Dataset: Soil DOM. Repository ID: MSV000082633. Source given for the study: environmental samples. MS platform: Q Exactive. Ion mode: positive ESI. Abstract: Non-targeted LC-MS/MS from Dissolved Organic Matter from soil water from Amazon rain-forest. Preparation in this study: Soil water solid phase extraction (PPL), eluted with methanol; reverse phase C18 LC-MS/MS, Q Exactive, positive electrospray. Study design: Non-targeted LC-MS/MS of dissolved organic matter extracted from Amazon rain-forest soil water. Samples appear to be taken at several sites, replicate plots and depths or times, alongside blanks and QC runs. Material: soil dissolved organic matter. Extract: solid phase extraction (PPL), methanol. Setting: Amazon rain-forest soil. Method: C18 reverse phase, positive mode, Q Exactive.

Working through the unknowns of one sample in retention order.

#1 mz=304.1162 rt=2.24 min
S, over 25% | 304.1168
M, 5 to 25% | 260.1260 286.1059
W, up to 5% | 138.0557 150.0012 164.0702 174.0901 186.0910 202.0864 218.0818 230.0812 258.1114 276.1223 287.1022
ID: Formula: undetermined. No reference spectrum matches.

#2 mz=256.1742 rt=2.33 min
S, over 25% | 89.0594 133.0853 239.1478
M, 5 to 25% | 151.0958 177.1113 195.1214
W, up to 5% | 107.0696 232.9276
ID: Fragments with one fitting formula: 151.0958 C6H15O4+. Formula: undetermined. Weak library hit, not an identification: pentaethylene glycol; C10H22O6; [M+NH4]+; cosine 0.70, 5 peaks.

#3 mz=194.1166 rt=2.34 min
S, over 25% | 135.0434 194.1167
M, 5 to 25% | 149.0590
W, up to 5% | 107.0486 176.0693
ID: Fragments with one fitting formula: 107.0486 C7H7O+. Formula: undetermined. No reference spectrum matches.

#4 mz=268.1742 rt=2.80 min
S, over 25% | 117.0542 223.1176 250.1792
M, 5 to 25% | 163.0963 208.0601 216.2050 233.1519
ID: Formula: undetermined. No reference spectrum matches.

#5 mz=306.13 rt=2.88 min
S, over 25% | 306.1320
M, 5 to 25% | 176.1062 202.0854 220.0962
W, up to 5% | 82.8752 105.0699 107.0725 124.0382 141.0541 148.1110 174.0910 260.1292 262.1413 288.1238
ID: Formula: undetermined. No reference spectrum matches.

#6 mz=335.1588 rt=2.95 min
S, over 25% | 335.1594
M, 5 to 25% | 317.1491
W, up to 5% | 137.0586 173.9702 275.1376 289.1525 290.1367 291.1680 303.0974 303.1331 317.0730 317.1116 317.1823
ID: Formula: undetermined. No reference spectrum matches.

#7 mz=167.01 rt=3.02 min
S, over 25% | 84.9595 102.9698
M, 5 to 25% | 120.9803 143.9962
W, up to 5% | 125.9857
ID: Likely calcium adduct ion: CaC3H8N2O2Na+. (p = 0.86)

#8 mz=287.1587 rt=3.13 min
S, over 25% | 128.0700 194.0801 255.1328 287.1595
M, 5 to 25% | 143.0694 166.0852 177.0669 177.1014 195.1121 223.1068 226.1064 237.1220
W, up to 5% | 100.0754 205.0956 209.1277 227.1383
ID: Fragments with one fitting formula: 143.0694 C7H11O3+, 128.0700 C6H10NO2+. Formula: undetermined. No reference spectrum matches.

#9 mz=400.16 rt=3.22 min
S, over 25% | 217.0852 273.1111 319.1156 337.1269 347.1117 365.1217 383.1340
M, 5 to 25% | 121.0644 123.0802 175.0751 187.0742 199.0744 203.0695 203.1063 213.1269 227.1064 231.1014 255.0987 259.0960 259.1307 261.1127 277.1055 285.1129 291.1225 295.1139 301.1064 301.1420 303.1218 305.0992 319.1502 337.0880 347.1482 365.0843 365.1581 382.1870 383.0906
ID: Fragments with one fitting formula: 123.0802 C8H11O+, 121.0644 C8H9O+. Formula: undetermined. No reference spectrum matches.

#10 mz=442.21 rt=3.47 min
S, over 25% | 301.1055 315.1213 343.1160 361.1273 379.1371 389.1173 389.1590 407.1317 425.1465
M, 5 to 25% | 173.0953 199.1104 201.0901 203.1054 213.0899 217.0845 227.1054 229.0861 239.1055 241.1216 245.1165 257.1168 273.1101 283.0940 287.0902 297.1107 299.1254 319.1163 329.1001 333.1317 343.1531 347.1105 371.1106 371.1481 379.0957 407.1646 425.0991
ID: Likely calcium adduct ion: CaC17H39N2O6Cl+. (p = 0.57)

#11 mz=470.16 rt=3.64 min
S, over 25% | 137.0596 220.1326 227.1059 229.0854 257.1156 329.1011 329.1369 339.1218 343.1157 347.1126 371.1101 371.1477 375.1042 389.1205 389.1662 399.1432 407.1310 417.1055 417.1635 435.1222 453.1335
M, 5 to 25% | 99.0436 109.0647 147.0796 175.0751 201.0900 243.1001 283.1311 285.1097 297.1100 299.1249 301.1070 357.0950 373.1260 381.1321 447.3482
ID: Fragments with one fitting formula: 137.0596 C8H9O2+, 109.0647 C7H9O+, 99.0436 C5H7O2+. Formula: undetermined. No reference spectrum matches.

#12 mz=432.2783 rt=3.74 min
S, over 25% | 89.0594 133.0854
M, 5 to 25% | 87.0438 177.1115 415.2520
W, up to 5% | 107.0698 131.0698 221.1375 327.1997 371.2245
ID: Fragments with one fitting formula: 133.0854 C6H13O3+, 89.0594 C4H9O2+, 87.0438 C4H7O2+. Possible markers: 133.0854 (polyethylene glycol unit), 89.0594 (polyethylene glycol unit). Formula: undetermined. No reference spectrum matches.

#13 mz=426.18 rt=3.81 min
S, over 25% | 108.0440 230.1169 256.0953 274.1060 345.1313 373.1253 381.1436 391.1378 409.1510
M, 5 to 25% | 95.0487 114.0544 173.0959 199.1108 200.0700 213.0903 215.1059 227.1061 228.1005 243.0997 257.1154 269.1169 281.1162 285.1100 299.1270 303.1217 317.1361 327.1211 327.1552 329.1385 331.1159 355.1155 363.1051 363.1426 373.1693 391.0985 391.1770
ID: Fragments with one fitting formula: 114.0544 C5H8NO2+, 108.0440 C6H6NO+, 95.0487 C6H7O+. Formula: undetermined. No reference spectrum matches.

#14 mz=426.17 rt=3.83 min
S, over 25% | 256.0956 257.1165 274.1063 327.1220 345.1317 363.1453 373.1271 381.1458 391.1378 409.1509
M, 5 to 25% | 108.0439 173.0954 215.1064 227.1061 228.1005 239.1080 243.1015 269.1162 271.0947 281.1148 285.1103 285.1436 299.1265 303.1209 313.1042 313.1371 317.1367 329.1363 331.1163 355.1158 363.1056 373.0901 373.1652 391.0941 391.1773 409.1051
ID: Fragments with one fitting formula: 108.0439 C6H6NO+. Formula: undetermined. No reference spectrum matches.

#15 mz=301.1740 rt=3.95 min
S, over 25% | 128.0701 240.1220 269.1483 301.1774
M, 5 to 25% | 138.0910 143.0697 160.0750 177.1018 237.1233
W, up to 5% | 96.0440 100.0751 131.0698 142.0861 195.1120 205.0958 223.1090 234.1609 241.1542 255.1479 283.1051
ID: Fragments with one fitting formula: 143.0697 C7H11O3+, 138.0910 C8H12NO+, 128.0701 C6H10NO2+. Formula: undetermined. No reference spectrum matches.
